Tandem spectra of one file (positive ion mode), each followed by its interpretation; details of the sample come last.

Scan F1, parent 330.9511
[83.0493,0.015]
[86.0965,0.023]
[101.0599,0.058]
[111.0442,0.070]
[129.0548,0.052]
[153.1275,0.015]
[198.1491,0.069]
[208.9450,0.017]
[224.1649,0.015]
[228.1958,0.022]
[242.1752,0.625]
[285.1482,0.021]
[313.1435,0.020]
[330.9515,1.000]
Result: The ion is C8H11Cl3NaO6+. This ion alone may not settle the call. RT = 813 s

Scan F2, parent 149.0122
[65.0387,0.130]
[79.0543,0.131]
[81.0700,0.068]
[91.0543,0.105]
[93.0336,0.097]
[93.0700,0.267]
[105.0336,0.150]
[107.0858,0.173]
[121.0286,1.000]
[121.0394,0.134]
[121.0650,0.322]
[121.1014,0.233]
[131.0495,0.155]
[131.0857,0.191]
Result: No annotation. RT = 811 s

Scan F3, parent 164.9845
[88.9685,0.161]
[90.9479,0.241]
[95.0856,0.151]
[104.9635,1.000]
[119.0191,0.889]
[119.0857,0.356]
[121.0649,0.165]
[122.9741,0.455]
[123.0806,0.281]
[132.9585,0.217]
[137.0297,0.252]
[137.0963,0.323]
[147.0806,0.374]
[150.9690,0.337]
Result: Reads as iron adduct ion (FeC3H9O4+). A better scan would help confirm this. Confidence 0.95. RT = 813 s

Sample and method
Instrument: Q Exactive HF
Preparation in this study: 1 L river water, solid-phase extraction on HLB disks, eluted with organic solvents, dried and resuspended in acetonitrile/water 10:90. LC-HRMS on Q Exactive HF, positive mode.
Sample: method: LC-HRMS Q Exactive HF, positive mode; material: river surface water; setting: river, Luxembourg monitoring; extract: solid-phase extraction (HLB disk), acetonitrile/water 10:90
Title: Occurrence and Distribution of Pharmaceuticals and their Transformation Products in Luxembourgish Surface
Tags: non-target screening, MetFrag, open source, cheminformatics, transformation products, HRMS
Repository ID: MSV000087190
